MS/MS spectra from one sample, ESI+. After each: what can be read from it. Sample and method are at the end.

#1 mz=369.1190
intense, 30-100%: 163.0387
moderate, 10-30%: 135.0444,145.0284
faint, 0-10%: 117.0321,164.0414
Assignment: Likely formula C17H20O9 ([M+H]+, ion C17H21O9+). Class: Cinnamic acids and derivatives. It comes off at 3.0 min.
Candidates for C17H20O9 [M+H]+, with the chance of each: Methyl chlorogenate, COC(=O)C1(O)CC(O)C(O)C(OC(=O)C=Cc2ccc(O)c(O)c2)C1 (0.30) | Methyl-4-O-caffeoylquinate, COC(=O)C1(O)CC(O)C(OC(=O)C=Cc2ccc(O)c(O)c2)C(O)C1 (0.11) | 3-O-caffeoyl-1-methylquinic acid, COC1(C(=O)O)CC(O)C(O)C(OC(=O)C=Cc2ccc(O)c(O)c2)C1 (0.07) | COC1(C(=O)O)CC(O)C(OC(=O)C=Cc2ccc(O)c(O)c2)C(O)C1 (0.03) | COC1(C(=O)O)CCC(OC(=O)C=Cc2ccc(O)c(O)c2)C(O)C1O (0.03) | other (0.46)
Peak formulas, by exact mass: 135.0444 = C8H7O2+ | 145.0284 = C9H5O2+ | 163.0387 = C9H7O3+

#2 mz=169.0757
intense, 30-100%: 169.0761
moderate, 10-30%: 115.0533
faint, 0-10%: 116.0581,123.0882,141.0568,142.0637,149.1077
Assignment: [M+H]+ of C11H8N2; best candidate, uncertain: Norharman, c1ccc2c(c1)[nH]c1cnccc12. It comes off at 3.0 min.
Candidates for C11H8N2 [M+H]+, with the chance of each: Norharman, c1ccc2c(c1)[nH]c1cnccc12 (0.53) | 5-Carboline, c1ccc2c(c1)[nH]c1ccncc12 (0.04) | other (0.43)
Peak formulas, by exact mass: 115.0533 = C9H7+ | 169.0761 = C11H9N2+ precursor

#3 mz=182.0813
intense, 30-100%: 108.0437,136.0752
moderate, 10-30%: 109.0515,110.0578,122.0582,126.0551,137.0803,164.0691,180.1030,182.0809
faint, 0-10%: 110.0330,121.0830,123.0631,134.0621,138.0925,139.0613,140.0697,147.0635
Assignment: Likely formula C9H11NO3 ([M+H]+, ion C9H12NO3+). This scan alone may not settle the call. It comes off at 0.4 min.
Peak formulas, by exact mass: 108.0437 = C6H6NO+ | 109.0515 = C6H7NO+• | 126.0551 = C6H8NO2+ | 136.0752 = C8H10NO+ | 140.0697 = C7H10NO2+ | 164.0691 = C9H10NO2+ | 182.0809 = C9H12NO3+ precursor

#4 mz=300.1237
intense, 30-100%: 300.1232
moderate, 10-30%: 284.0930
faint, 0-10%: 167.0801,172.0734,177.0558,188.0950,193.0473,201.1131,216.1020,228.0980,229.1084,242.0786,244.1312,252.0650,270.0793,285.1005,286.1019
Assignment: Tentative composition C17H18NO4+. This scan alone may not settle the call. It comes off at 3.0 min.

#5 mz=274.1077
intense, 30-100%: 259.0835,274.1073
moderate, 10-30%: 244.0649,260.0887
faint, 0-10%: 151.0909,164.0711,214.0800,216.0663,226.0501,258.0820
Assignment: Likely formula C15H15NO4 ([M+H]+, ion C15H16NO4+). This scan alone may not settle the call. It comes off at 0.6 min.
Peak formulas, by exact mass: 226.0501 = C13H8NO3+ | 259.0835 = C14H13NO4+• | 274.1073 = C15H16NO4+ precursor

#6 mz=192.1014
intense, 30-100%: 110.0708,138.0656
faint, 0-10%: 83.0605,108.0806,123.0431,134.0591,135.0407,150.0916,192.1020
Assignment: Ion formula C11H14NO2+; adduct and structure open. This scan alone may not settle the call. Much of the strong signal is not assigned to this ion. It comes off at 2.7 min.

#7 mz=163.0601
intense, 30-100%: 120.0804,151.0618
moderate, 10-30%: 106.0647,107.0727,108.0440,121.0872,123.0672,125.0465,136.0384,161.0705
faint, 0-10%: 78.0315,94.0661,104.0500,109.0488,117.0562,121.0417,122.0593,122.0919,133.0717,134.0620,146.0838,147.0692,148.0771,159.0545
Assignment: Small ions: 109.0488 C3H9O4+. It comes off at 0.3 min.

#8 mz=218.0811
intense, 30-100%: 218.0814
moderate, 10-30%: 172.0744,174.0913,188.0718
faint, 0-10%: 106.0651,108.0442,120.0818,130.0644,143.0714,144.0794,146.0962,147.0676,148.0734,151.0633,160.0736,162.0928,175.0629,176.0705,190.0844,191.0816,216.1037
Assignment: Likely formula C12H11NO3 ([M+H]+, ion C12H12NO3+). It comes off at 0.6 min.
Peak formulas, by exact mass: 106.0651 = C7H8N+ | 108.0442 = C6H6NO+ | 130.0644 = C9H8N+ | 144.0794 = C10H10N+ | 146.0962 = C10H12N+ | 147.0676 = C9H9NO+• | 151.0633 = C8H9NO2+• | 172.0744 = C11H10NO+ | 174.0913 = C11H12NO+ | 175.0629 = C10H9NO2+• | 176.0705 = C10H10NO2+ | 218.0814 = C12H12NO3+ precursor

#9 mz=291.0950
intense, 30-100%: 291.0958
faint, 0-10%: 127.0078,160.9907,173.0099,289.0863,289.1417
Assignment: Tentative composition C12H16N2NaO5+. This scan alone may not settle the call. It comes off at 0.4 min.

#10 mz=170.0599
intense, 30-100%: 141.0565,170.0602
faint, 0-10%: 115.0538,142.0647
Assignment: Likely formula C11H7NO ([M+H]+, ion C11H8NO+). It comes off at 2.6 min.
Peak formulas, by exact mass: 115.0538 = C9H7+ | 141.0565 = C10H7N+• | 142.0647 = C10H8N+ | 170.0602 = C11H8NO+ precursor

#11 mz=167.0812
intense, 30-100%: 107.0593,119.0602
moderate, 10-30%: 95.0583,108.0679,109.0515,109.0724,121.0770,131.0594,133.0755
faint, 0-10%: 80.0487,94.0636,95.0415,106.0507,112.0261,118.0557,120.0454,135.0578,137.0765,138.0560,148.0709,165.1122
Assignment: Likely formula C8H10N2O2 ([M+H]+, ion C8H11N2O2+). It comes off at 0.5 min.
Candidates for C8H10N2O2 [M+H]+, with the chance of each: [(7S)-7,8-dihydro-5H-pyrano[3,4-b]pyrazin-7-yl]methanol, OCC1Cc2nccnc2CO1 (0.25) | 5,7,8,9-tetrahydrooxepino[3,4-b]pyrazin-8-ol, OC1COCc2nccnc2C1 (0.21) | other (0.54)
Peak formulas, by exact mass: 80.0487 = C5H6N+ | 107.0593 = C6H7N2+ | 108.0679 = C6H8N2+• | 109.0515 = C6H7NO+• | 119.0602 = C7H7N2+ | 131.0594 = C8H7N2+

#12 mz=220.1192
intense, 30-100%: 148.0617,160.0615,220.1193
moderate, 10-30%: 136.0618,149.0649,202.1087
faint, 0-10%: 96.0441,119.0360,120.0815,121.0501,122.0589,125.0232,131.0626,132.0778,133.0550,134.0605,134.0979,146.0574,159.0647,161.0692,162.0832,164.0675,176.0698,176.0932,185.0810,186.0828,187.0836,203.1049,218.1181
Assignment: [M+H]+ of C10H13N5O; best candidate, uncertain: Zeatin, CC(=CCNc1nc[nH]c2ncnc1-2)CO. Class: Imidazopyrimidines. It comes off at 0.3 min.
Candidates for C10H13N5O [M+H]+, with the chance of each: Zeatin, CC(=CCNc1nc[nH]c2ncnc1-2)CO (0.51) | CC1(C)OC1CNc1ncnc2nc[nH]c12 (in silico) (0.07) | 3-ethyl-1-(7H-purin-6-yl)azetidin-3-ol, CCC1(O)CN(c2ncnc3nc[nH]c23)C1 (0.04) | other (0.38)
Peak formulas, by exact mass: 122.0589 = C7H8NO+ | 134.0605 = C8H8NO+ | 136.0618 = C5H6N5+ | 148.0617 = C6H6N5+ | 160.0615 = C7H6N5+ | 176.0932 = C8H10N5+ | 185.0810 = C10H9N4+ | 202.1087 = C10H12N5+ | 220.1193 = C10H14N5O+ precursor

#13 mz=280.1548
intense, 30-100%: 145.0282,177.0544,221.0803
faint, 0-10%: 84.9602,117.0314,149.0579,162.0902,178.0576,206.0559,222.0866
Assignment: Likely Feruloylcholine, COc1cc(C=CC(=O)OCC[N+](C)(C)C)ccc1O (C15H22NO4, [M]+). Class: Cinnamic acids and derivatives. It comes off at 2.9 min.
Candidates for C15H22NO4 [M]+, with the chance of each: Feruloylcholine, COc1cc(C=CC(=O)OCC[N+](C)(C)C)ccc1O (0.77) | COc1ccc(C=CC(=O)OCC[N+](C)(C)C)cc1O (0.05) | other (0.18)
Peak formulas, by exact mass: 145.0282 = C9H5O2+ | 177.0544 = C10H9O3+ feruloyl acylium | 221.0803 = C12H13O4+ (piece *CCOC(=O)C=Cc1ccc(O)c(OC)c1)

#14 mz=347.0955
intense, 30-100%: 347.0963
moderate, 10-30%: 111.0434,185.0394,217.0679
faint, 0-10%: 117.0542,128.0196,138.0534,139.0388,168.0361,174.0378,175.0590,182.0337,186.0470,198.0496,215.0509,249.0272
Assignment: Losses from the precursor: C5H8O4 to 215.0509. Small ions: 139.0388 C7H7O3+, 117.0542 C5H9O3+. It comes off at 0.3 min.

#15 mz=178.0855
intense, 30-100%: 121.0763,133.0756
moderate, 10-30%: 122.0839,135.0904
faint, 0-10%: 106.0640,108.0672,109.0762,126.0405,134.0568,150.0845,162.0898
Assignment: Small ions: 133.0756 C8H9N2+. It comes off at 1.1 min.

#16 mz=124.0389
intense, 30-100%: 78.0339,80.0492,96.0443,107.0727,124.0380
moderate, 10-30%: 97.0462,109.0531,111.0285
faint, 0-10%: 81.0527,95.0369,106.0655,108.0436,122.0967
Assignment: Likely nicotinic acid, O=C(O)c1cccnc1 (C6H5NO2, [M+H]+). Class: Pyridines and derivatives. It comes off at 0.3 min.
Candidates for C6H5NO2 [M+H]+, with the chance of each: nicotinic acid, O=C(O)c1cccnc1 (0.84) | 1,4-dihydrofuro[3,4-b]pyrrol-6-one, O=C1OCc2cc[nH]c21 (0.04) | other (0.12)
Peak formulas, by exact mass: 78.0339 = C5H4N+ | 80.0492 = C5H6N+ | 96.0443 = C5H6NO+ | 124.0380 = C6H6NO2+ precursor

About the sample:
Sample origin: Coffea arabica
MS platform: maXis
Method: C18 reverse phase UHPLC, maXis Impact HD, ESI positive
Material: solid coffee (ground or whole beans)
Latitude and longitude as deposited: 32.87 N, 117.23 W
Extract: ethanol-water (19:1)
Coffee form: ground
Data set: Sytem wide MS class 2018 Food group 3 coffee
